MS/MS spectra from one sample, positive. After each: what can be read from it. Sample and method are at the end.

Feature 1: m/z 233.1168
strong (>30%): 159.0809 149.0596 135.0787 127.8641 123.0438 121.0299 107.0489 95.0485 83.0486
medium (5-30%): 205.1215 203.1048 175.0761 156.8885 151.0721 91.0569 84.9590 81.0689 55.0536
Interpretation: Best ion formula, uncertain: C14H17O3+. This spectrum alone may not be enough to confirm it.
Peaks: m/z 55.0536 C4H7+ (loss of C10H10O3); m/z 81.0689 C6H9+ (loss of C8H8O3); m/z 83.0486 C5H7O+ (loss of C9H10O2); m/z 95.0485 C6H7O+ (loss of C8H10O2); m/z 107.0489 C7H7O+ (loss of C7H10O2); m/z 123.0438 C7H7O2+ (loss of C7H10O); m/z 149.0596 C9H9O2+ (loss of C5H8O); m/z 159.0809 C11H11O+ (loss of C3H6O2); m/z 205.1215 C13H17O2+ (loss of CO)

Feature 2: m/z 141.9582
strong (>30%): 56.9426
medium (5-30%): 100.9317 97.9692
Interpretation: Likely inorganic or metal-containing ion.

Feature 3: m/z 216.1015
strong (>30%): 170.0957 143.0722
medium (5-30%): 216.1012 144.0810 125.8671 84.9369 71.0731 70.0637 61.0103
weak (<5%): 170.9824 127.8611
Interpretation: Mass differences fit CH2O2 to 170.0957. Candidate ion formulas, none certain: C13H14NO2+ 0.91. If right, neutral C13H13NO2, [M+H]+. Assuming C13H14NO2+: peaks explained: 170.0957 C12H12N+, 144.0810 C10H10N+. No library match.

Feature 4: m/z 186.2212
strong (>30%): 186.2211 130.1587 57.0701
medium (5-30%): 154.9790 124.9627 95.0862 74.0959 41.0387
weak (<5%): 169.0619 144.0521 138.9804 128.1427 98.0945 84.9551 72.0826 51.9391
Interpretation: Best ion formula, uncertain: C12H28N+. This spectrum alone may not be enough to confirm it.
Peaks: m/z 41.0387 C3H5+ (loss of C9H23N); m/z 57.0701 C4H9+ (loss of C8H19N); m/z 74.0959 C4H12N+ (loss of C8H16); m/z 128.1427 C8H18N+ (loss of C4H10); m/z 130.1587 C8H20N+ (loss of C4H8); m/z 186.2211 precursor

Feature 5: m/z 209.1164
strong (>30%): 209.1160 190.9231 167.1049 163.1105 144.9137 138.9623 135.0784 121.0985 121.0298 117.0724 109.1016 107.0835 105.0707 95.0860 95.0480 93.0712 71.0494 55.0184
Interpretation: Best ion formula, uncertain: C12H17O3+.

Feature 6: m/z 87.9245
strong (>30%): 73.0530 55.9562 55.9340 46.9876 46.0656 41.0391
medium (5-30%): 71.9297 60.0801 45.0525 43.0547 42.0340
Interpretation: No confident formula. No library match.

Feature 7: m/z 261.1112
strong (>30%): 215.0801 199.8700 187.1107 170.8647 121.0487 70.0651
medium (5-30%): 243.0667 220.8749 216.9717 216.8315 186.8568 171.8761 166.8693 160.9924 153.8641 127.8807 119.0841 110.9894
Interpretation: Mass differences fit C2H2O3 to 187.1107. Small ions: 70.0651 C4H8N+. Commonly read as 70.0651 (proline immonium), though other structures fit. No confident formula. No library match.

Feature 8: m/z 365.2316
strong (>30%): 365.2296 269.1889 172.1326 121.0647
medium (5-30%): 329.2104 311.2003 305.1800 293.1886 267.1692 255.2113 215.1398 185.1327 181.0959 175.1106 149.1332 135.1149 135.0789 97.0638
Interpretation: Best ion formula, uncertain: C21H33O5+.
Possible structures for C21H32O5 [M+H]+ (probability): 20alpha-Dihydrocortisol, CC12CCC(=O)C=C1CCC1C2C(O)CC2(C)C1CCC2(O)C(O)CO, p=48%; CC12C(=CC(=O)CC1O)CCC1C2CCC2(C)C1CCC2(O)C(O)CO, p=4%; something else, p=48%
Peaks: m/z 97.0638 C6H9O+; m/z 121.0647 C8H9O+; m/z 175.1106 C12H15O+ (loss of C9H18O4); m/z 185.1327 C14H17+ (loss of C7H16O5); m/z 269.1889 C19H25O+ (loss of C2H8O4); m/z 293.1886 C21H25O+ (loss of H8O4); m/z 311.2003 C21H27O2+ (loss of 3 H2O); m/z 329.2104 C21H29O3+ (loss of 2 H2O); m/z 365.2296 precursor

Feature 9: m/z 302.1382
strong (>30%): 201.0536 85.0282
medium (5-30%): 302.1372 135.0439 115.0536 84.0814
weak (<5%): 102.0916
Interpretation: Tentatively O=C(C=CC=Cc1ccc2c(c1)OCO2)N1CCC(O)CC1 or a related isomer (C17H19NO4, [M+H]+).
Possible structures for C17H19NO4 [M+H]+ (probability): O=C(C=CC=Cc1ccc2c(c1)OCO2)N1CCCC(O)C1, p=27%; O=C(C=CC=Cc1ccc2c(c1)OCO2)N1CCC(O)CC1, p=24%; something else, p=49%
Peaks: m/z 84.0814 C5H10N+; m/z 85.0282 C4H5O2+; m/z 102.0916 C5H12NO+; m/z 115.0536 C9H7+ (loss of C8H13NO4); m/z 135.0439 C8H7O2+ (loss of C9H13NO2); m/z 201.0536 C12H9O3+ (loss of C5H11NO); m/z 302.1372 precursor

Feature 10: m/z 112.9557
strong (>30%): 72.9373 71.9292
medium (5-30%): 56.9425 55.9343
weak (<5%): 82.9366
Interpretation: Likely inorganic or metal-containing ion.

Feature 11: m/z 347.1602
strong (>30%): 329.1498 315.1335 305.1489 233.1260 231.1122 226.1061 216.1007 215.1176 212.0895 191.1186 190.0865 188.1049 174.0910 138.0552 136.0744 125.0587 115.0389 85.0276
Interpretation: Likely formula C18H22N2O5 ([M+H]+, ion C18H23N2O5+).
Peaks: m/z 85.0276 C4H5O2+; m/z 115.0389 C5H7O3+; m/z 125.0587 C7H9O2+; m/z 136.0744 C8H10NO+; m/z 138.0552 C7H8NO2+; m/z 174.0910 C11H12NO+ (loss of C7H11NO4); m/z 190.0865 C11H12NO2+ (loss of C7H11NO3); m/z 215.1176 C13H15N2O+ (loss of C5H8O4); m/z 216.1007 C13H14NO2+ (loss of C5H9NO3); m/z 226.1061 C11H16NO4+ (loss of C7H7NO); m/z 231.1122 C13H15N2O2+ (loss of C5H8O3); m/z 305.1489 C16H21N2O4+ (loss of C2H2O); m/z 315.1335 C17H19N2O4+ (loss of CH4O); m/z 329.1498 C18H21N2O4+ (loss of H2O)

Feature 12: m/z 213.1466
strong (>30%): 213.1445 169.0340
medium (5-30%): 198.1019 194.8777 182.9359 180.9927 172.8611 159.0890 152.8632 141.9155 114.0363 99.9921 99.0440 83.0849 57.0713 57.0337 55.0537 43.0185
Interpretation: Small ions: 99.0440 C5H7O2+, 83.0849 C6H11+, 55.0537 C4H7+. No confident formula. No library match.

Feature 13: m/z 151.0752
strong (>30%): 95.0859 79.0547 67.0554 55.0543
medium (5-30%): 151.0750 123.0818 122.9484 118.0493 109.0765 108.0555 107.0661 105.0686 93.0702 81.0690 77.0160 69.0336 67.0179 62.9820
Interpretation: Best ion formula, uncertain: C9H11O2+. This spectrum alone may not be enough to confirm it.
Peaks: m/z 55.0543 C4H7+ (loss of C5H4O2); m/z 67.0179 C4H3O+ (loss of C5H8O); m/z 69.0336 C4H5O+ (loss of C5H6O); m/z 79.0547 C6H7+ (loss of C3H4O2); m/z 81.0690 C6H9+ (loss of C3H2O2); m/z 93.0702 C7H9+ (loss of C2H2O2); m/z 95.0859 C7H11+ (loss of C2O2); m/z 151.0750 precursor

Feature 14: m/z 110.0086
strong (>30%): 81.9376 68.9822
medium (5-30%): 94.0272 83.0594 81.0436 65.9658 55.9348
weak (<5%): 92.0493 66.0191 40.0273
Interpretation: Likely inorganic or metal-containing ion.

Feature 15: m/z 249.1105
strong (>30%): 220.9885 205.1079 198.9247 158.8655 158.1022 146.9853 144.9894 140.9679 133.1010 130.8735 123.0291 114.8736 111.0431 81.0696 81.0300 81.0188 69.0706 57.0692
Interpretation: Small ions: 133.1010 C10H13+, 81.0696 C6H9+, 57.0692 C4H9+. No confident formula. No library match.

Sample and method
Organism: Homo sapiens
Acquired on: 6545 Q-TOF LC/MS
Title: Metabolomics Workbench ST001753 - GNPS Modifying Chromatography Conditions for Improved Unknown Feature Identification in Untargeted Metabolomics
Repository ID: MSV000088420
